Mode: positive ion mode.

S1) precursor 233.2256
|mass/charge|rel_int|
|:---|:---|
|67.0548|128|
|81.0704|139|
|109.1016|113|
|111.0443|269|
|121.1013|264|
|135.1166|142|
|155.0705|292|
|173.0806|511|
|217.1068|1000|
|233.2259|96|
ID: Tentative composition C17H29+. Another ion of the same compound would help confirm this. Much of the strong signal is not assigned to this ion. RT = 10.3 min

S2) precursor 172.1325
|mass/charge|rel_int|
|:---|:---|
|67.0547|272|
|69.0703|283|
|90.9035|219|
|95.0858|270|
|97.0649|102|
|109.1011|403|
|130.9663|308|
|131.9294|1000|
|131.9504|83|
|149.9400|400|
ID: C9H18NO2+; most likely C9H14O2 as [M+NH4]+. No structure assigned. RT = 2.9 min

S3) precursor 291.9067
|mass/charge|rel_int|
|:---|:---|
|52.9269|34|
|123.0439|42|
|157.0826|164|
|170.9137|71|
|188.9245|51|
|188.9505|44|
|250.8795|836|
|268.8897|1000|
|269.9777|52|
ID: Likely inorganic or metal-containing ion. RT = 2.4 min

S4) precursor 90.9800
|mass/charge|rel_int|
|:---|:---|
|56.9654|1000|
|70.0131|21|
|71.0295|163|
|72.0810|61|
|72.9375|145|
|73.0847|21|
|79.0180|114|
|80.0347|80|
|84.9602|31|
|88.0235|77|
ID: Unassigned. RT = 1.3 min

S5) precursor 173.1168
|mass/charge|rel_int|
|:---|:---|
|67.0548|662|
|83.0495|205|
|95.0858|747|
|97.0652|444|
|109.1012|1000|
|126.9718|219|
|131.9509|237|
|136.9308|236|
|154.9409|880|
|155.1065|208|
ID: C9H17O3+; most likely C9H16O3 as [M+H]+. No structure assigned. RT = 2.2 min

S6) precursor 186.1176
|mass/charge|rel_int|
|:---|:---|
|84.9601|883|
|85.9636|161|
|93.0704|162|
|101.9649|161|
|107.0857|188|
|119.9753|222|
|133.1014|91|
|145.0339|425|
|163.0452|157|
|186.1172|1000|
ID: No annotation. RT = 1.2 min

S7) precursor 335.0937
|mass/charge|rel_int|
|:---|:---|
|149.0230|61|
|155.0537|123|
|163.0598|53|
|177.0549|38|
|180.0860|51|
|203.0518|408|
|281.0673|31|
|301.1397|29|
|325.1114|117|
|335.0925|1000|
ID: Tentative composition C11H20NaO10+. Another ion of the same compound would help confirm this. RT = 1.5 min

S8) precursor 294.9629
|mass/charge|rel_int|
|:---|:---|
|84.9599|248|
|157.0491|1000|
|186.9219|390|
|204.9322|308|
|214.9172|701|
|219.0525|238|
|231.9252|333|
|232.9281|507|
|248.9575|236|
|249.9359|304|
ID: Likely inorganic or metal-containing ion. RT = 1.1 min

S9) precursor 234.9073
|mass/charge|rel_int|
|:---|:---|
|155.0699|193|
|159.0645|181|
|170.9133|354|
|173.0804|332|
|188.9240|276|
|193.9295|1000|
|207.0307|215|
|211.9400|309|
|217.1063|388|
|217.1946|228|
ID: No confident match or formula. RT = 2.3 min

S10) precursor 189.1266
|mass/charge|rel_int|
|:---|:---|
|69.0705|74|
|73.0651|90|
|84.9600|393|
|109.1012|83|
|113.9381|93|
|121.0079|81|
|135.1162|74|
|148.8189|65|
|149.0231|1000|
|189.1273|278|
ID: Small ions: 135.1162 C10H15+, 109.1012 C8H13+, 73.0651 C4H9O+. RT = 6.4 min

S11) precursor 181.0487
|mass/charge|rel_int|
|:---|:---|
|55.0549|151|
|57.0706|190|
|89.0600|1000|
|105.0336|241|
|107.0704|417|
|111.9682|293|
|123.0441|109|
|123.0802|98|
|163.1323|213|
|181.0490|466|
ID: Tentative composition C9H9O4+. RT = 7.3 min

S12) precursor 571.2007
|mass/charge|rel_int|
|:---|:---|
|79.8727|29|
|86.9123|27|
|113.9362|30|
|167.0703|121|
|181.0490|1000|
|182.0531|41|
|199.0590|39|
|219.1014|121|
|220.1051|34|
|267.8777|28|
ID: Tentative composition C26H35O14+. RT = 7.4 min

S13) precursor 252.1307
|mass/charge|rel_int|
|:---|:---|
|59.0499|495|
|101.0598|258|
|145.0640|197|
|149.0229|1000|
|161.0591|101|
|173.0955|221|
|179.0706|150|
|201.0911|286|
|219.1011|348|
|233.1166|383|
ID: Small ions: 101.0598 C5H9O2+, 59.0499 C3H7O+. RT = 7.6 min

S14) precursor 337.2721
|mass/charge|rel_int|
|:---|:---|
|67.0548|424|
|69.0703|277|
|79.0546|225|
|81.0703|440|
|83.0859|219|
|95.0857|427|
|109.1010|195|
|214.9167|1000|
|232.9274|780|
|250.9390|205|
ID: Composition C21H37O3+; not identified further. May be an in-source fragment. RT = 14.2 min

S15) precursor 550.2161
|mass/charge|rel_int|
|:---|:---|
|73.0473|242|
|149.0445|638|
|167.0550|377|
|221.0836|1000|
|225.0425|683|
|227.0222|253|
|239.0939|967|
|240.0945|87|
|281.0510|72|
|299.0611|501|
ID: Likely siloxane background ion. RT = 7.7 min

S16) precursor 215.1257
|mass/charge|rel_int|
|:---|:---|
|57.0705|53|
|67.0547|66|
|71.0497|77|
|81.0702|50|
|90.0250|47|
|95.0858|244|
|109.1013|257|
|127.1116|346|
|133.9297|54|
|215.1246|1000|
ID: Small ions: 57.0705 C4H9+. RT = 8.7 min

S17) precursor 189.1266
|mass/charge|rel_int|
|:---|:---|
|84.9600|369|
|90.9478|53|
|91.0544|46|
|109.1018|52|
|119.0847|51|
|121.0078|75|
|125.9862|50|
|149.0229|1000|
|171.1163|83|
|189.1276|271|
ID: Tentative composition C13H17O+. This spectrum alone may not be enough to confirm it. Much of the strong signal is not assigned to this ion. RT = 5.8 min

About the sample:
Listed for the study as a whole: Bacteria, Fungi
Mass spectrometer: Q Exactive Plus
Setting: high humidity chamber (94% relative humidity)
Material: building material coupon swab
Project: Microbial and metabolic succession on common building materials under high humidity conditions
